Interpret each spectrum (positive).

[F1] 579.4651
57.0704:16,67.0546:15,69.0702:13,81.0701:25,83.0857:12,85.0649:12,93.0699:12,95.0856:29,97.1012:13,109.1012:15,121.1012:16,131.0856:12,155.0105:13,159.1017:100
Formula candidates: C35H63O6+ (91% of fragment height). Small ions: 109.1012 C8H13+, 95.0856 C7H11+, 81.0701 C6H9+, 67.0546 C5H7+, 57.0704 C4H9+. Retention time: 6.1 min.

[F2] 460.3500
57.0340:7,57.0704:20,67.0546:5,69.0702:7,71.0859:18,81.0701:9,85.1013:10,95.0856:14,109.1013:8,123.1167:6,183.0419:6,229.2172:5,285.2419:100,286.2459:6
Small ions: 95.0856 C7H11+, 85.1013 C6H13+, 81.0701 C6H9+, 71.0859 C5H11+, 57.0704 C4H9+. Retention time: 6.1 min.

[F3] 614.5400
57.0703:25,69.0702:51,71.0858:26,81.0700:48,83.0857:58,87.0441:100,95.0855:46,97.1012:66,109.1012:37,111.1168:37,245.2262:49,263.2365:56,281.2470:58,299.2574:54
Best ion formula, uncertain: C36H72NO6+. Confidence 0.62. Retention time: 6.3 min.

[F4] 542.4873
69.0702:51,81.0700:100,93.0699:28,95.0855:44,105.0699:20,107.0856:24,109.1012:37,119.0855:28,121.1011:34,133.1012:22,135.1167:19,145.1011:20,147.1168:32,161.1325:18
Small ions: 147.1168 C11H15+, 109.1012 C8H13+, 95.0855 C7H11+, 81.0700 C6H9+, 69.0702 C5H9+. Retention time: 6.3 min.

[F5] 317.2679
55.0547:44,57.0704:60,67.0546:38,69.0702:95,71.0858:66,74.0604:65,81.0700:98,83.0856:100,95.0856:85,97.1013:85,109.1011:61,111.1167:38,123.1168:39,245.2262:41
Likely 9,10-Dihydroxystearic acid, CCCCCCCCC(O)C(O)CCCCCCCC(=O)O or a close isomer (C18H36O4, [M+H]+). Confidence 0.83. Retention time: 6.3 min.

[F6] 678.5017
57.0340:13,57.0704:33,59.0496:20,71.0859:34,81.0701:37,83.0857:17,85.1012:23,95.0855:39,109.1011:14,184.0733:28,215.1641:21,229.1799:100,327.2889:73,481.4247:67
Formula candidates: C36H73NO8P+ (100% of fragment height). Small ions: 95.0855 C7H11+, 85.1012 C6H13+, 81.0701 C6H9+, 71.0859 C5H11+, 57.0704 C4H9+. Retention time: 6.4 min.

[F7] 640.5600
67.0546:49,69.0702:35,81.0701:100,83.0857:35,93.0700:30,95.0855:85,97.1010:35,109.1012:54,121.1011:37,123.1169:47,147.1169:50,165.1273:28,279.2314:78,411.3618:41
Small ions: 147.1169 C11H15+, 109.1012 C8H13+, 95.0855 C7H11+, 81.0701 C6H9+, 67.0546 C5H7+. Retention time: 6.5 min.

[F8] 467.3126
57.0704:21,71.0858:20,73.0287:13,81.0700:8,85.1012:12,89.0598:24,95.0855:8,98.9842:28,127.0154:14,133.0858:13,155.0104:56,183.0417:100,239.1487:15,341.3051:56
C23H48O7P+; most likely C23H47O7P as [M+H]+. No structure assigned. Class: Glycerophospholipids. Confidence 0.89. Retention time: 6.5 min.
Chance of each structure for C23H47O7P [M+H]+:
- CCCCCCCCCCCCCCCCCC(=O)OCC(O)COP(=O)(O)OCC (in silico), p=20%
- not listed, p=80%

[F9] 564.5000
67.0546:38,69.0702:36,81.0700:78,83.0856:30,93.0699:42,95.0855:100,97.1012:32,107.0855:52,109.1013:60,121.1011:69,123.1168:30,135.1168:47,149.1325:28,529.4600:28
Best ion formula, uncertain: C35H66NO4+. Confidence 0.53. Retention time: 6.6 min.

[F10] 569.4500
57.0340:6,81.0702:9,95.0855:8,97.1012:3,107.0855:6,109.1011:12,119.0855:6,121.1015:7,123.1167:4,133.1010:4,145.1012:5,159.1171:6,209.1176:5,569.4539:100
Formula candidates: C32H61N2O6+ (97% of fragment height). Small ions: 119.0855 C9H11+, 109.1011 C8H13+, 95.0855 C7H11+, 81.0702 C6H9+, 57.0340 C3H5O+. Retention time: 6.6 min.

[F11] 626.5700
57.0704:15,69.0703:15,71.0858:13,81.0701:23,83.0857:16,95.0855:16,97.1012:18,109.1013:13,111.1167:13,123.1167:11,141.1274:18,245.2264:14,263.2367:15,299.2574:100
Best ion formula, uncertain: C38H76NO5+. Retention time: 6.7 min.

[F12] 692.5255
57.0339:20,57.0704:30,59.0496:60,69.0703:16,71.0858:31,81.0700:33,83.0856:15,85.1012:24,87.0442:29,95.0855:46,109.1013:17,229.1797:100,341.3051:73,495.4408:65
Best ion formula, uncertain: C42H71NNaO5+. Another ion of the same compound would help confirm this. Confidence 0.72. Retention time: 6.7 min.

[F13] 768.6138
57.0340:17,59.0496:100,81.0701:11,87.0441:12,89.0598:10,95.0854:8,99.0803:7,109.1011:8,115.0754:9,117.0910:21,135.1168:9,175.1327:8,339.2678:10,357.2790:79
Best ion formula, uncertain: C48H82NO6+. Another ion of the same compound would help confirm this. Confidence 0.67. Retention time: 6.7 min.

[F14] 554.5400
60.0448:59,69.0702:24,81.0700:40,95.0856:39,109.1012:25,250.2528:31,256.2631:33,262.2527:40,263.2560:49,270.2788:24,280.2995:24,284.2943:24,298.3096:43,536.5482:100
Small ions: 109.1012 C8H13+, 95.0856 C7H11+, 81.0700 C6H9+, 69.0702 C5H9+, 60.0448 C2H6NO+. Retention time: 6.8 min.

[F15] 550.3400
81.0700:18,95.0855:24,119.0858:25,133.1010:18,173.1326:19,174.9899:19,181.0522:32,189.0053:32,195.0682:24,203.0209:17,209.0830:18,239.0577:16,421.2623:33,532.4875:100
Small ions: 173.1326 C13H17+, 119.0858 C9H11+, 95.0855 C7H11+, 81.0700 C6H9+. Retention time: 6.8 min.

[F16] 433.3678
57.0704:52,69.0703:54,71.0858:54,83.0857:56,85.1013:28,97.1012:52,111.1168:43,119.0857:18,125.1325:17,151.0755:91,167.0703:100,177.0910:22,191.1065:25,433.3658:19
Composition C28H49O3+; not identified further. A better scan would help confirm this. Confidence 0.93. Retention time: 6.8 min.
Chance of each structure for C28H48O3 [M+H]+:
- Cc1c(C)c2c(c(O)c1O)CCC(C)(CCCC(C)CCCC(C)CCCC(C)C)O2, p=19%
- CC1=C(C)C2(O)OC(C)(CCCC(C)CCCC(C)CCCC(C)C)CCC2=CC1=O, p=10%
- Cc1cc(O)c(CO)c2c1OC(C)(CCCC(C)CCCC(C)CCCC(C)C)CC2, p=8%
- beta-Tocopheryl quinone, CC1=CC(=O)C(C)=C(CCC(C)(O)CCCC(C)CCCC(C)CCCC(C)C)C1=O, p=3%
- not listed, p=60%

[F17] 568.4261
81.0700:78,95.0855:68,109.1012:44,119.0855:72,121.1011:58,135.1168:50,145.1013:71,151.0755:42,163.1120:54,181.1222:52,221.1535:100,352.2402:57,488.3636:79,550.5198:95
Small ions: 145.1013 C11H13+, 119.0855 C9H11+, 109.1012 C8H13+, 95.0855 C7H11+, 81.0700 C6H9+. Retention time: 6.9 min.

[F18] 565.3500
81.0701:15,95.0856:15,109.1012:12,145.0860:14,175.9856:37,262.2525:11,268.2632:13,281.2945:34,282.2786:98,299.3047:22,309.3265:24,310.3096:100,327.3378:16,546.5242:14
Formula candidates: C27H53N2O8S+ (92% of fragment height). Small ions: 109.1012 C8H13+, 95.0856 C7H11+, 81.0701 C6H9+. Retention time: 6.9 min.

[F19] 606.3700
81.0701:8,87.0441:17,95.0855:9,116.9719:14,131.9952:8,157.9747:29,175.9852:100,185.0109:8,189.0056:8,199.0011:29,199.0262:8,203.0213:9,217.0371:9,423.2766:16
Small ions: 95.0855 C7H11+, 87.0441 C4H7O2+, 81.0701 C6H9+. Retention time: 6.9 min.

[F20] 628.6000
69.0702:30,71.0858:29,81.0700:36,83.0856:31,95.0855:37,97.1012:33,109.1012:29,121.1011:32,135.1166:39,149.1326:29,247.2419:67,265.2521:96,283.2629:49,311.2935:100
Formula candidates: C42H78NO2+ (96% of fragment height). Small ions: 97.1012 C7H13+, 95.0855 C7H11+, 83.0856 C6H11+, 81.0700 C6H9+, 69.0702 C5H9+. Retention time: 6.9 min.

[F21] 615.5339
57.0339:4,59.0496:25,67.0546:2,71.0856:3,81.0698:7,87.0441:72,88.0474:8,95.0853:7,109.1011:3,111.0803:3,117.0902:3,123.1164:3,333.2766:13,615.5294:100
C38H72NaO4+; most likely C38H72O4 as [M+Na]+. No structure assigned. A better scan would help confirm this. Confidence 0.86. Retention time: 7.0 min.
Chance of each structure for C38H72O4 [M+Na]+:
- 14-[(Z)-octadec-9-enoyl]oxyicosanoic acid, CCCCCCCCC=CCCCCCCCC(=O)OC(CCCCCC)CCCCCCCCCCCCC(=O)O, p=6%
- 9-[(Z)-octadec-9-enoyl]oxyicosanoic acid, CCCCCCCCC=CCCCCCCCC(=O)OC(CCCCCCCCCCC)CCCCCCCC(=O)O, p=5%
- 12-[(Z)-octadec-9-enoyl]oxyicosanoic acid, CCCCCCCCC=CCCCCCCCC(=O)OC(CCCCCCCC)CCCCCCCCCCC(=O)O, p=4%
- 7-[(Z)-octadec-9-enoyl]oxyicosanoic acid, CCCCCCCCC=CCCCCCCCC(=O)OC(CCCCCCCCCCCCC)CCCCCC(=O)O, p=4%
- 5-[(Z)-octadec-9-enoyl]oxyicosanoic acid, CCCCCCCCC=CCCCCCCCC(=O)OC(CCCCCCCCCCCCCCC)CCCC(=O)O, p=4%
- not listed, p=77%

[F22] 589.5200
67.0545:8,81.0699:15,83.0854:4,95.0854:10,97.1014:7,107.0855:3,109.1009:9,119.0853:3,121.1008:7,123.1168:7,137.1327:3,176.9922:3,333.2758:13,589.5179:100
Best ion formula, uncertain: C36H70NaO4+. A better scan would help confirm this. Confidence 0.71. Retention time: 7.0 min.
Chance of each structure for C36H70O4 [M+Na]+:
- 12-hexadecanoyloxyicosanoic acid, CCCCCCCCCCCCCCCC(=O)OC(CCCCCCCC)CCCCCCCCCCC(=O)O, p=7%
- 9-hexadecanoyloxyicosanoic acid, CCCCCCCCCCCCCCCC(=O)OC(CCCCCCCCCCC)CCCCCCCC(=O)O, p=6%
- CCCCCCCCCCCCCCCC(=O)OC(O)(O)C=C(C)CCCC(C)CCCC(C)CCCC(C)C, p=4%
- 3-hexadecanoyloxybutyl hexadecanoate, CCCCCCCCCCCCCCCC(=O)OCCC(C)OC(=O)CCCCCCCCCCCCCCC, p=4%
- 5-hexadecanoyloxyicosanoic acid, CCCCCCCCCCCCCCCC(=O)OC(CCCCCCCCCCCCCCC)CCCC(=O)O, p=3%
- not listed, p=76%

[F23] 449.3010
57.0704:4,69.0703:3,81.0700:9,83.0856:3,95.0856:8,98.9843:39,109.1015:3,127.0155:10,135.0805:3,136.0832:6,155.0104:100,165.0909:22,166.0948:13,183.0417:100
Small ions: 95.0856 C7H11+, 81.0700 C6H9+. Retention time: 7.0 min.

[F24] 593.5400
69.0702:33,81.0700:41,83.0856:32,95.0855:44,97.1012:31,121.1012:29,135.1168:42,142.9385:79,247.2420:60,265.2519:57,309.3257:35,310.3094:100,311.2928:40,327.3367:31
Small ions: 97.1012 C7H13+, 95.0855 C7H11+, 83.0856 C6H11+, 81.0700 C6H9+, 69.0702 C5H9+. Retention time: 7.1 min.

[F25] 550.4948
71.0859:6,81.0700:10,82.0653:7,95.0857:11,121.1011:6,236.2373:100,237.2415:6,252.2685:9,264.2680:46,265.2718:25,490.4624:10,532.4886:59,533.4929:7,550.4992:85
Formula candidates: C31H69NO4P+ (85% of fragment height). Small ions: 95.0857 C7H11+, 82.0653 C5H8N+, 81.0700 C6H9+, 71.0859 C5H11+. Retention time: 7.1 min.

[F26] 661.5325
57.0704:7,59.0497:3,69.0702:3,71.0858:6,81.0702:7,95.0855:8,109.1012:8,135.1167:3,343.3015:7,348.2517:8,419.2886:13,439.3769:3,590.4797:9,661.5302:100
Formula candidates: C36H73N2O8+ (100% of fragment height). Small ions: 109.1012 C8H13+, 95.0855 C7H11+, 81.0702 C6H9+, 71.0858 C5H11+, 57.0704 C4H9+. Retention time: 7.1 min.

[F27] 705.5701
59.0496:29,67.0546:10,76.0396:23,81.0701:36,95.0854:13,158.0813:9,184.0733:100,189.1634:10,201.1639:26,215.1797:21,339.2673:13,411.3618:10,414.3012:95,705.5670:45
Small ions: 95.0854 C7H11+, 81.0701 C6H9+, 76.0396 C2H6NO2+, 67.0546 C5H7+, 59.0496 C3H7O+. Retention time: 7.1 min.

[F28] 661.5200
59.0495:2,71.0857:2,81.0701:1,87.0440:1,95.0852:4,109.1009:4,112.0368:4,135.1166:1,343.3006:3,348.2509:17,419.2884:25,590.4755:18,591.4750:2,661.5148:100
Small ions: 109.1009 C8H13+, 95.0852 C7H11+, 87.0440 C4H7O2+, 71.0857 C5H11+, 59.0495 C3H7O+. Retention time: 7.1 min.

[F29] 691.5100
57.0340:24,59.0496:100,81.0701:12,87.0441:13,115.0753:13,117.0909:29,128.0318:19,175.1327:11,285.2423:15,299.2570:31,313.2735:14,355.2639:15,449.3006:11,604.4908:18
Formula candidates: C36H71N2O10+ (92% of fragment height). Small ions: 87.0441 C4H7O2+, 81.0701 C6H9+, 59.0496 C3H7O+, 57.0340 C3H5O+. Retention time: 7.2 min.

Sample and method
Source: Homo sapiens
Mass spectrometer: Q Exactive
Clinical group: healthy
Material: feces
Extract: ethanol-water (9:1)
Method: C18 positive ESI, Q Exactive
Title: Amerindians UrbanizationGradient
Repository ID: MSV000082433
